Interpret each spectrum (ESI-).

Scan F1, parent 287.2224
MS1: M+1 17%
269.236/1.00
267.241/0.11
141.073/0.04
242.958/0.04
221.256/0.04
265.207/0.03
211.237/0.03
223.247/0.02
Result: Best ion formula, uncertain: C16H31O4-. Some main peaks are unassigned, so the spectrum may be mixed. RT 3893 s. Energy setting: 35.

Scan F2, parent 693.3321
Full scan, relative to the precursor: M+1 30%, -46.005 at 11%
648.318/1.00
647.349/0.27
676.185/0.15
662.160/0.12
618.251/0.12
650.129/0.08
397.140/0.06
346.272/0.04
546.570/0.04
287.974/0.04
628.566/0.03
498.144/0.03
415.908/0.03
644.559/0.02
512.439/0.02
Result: Ranked ion formulas (unconfirmed): C40H48F3N2O3S- 0.14. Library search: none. RT 3896 s. Energy setting: 35.

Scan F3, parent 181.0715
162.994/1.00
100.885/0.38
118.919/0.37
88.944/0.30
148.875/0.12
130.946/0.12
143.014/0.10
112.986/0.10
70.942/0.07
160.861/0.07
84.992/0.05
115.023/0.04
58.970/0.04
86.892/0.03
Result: Best ion formula, uncertain: C6H13O6-. Some main peaks are unassigned, so the spectrum may be mixed. The spectrum may be mixed. RT 3903 s. Energy setting: 35.

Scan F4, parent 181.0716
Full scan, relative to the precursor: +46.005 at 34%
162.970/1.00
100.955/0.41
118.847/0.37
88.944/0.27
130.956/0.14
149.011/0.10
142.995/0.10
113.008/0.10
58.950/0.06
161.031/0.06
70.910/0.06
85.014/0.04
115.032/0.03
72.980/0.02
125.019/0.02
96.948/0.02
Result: Best ion formula, uncertain: C6H13O6-. Some main peaks are unassigned, so the spectrum may be mixed. RT 3905 s. Energy setting: 35.

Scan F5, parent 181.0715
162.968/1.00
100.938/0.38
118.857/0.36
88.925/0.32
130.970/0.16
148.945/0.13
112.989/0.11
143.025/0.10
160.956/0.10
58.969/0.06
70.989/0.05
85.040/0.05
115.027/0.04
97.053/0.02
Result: Best ion formula, uncertain: C6H13O6-. Some main peaks are unassigned, so the spectrum may be mixed. RT 3927 s. Energy setting: 35.

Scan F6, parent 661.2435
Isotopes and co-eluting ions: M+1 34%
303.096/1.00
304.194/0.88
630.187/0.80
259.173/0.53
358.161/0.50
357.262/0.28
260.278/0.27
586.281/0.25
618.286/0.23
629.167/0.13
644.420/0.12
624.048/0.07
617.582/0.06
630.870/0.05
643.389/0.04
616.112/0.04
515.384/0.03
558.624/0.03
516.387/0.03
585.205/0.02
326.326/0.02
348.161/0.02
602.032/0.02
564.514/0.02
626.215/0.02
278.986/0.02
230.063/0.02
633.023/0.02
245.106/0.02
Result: Ranked ion formulas (unconfirmed): C32H41N2O11S- 0.16. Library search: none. RT 3930 s. Energy setting: 35.

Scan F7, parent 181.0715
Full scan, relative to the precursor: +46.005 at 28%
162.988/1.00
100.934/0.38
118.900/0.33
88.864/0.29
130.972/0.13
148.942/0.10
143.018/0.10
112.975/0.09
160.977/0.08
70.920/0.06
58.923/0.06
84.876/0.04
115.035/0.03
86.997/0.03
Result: Ion formula C6H13O6-; adduct and structure open. A better scan would help confirm this. Some main peaks are unassigned, so the spectrum may be mixed. RT 3931 s. Energy setting: 35.

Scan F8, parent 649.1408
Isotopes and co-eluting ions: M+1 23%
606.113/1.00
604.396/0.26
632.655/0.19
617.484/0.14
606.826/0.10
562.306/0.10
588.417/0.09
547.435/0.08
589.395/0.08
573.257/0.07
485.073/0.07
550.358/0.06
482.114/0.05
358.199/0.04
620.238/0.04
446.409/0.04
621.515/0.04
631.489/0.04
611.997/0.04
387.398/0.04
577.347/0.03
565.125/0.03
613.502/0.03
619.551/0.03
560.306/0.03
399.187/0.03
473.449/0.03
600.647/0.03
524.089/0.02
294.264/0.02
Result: Ranked ion formulas (unconfirmed): C21H35N2O17P2- 0.17. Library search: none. RT 3935 s. Energy setting: 35.

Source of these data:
Listed for the study as a whole: Petroselinum crispum, blank sample
Acquired on: LTQ-FT (Thermo Fisher Scientific)
This injection: cultivar: Paramount; organism: Petroselinum crispum; treatment: cultivation shelf grown, 15N labeled; tissue: shoot
Project: LC-MS analysis of parsley
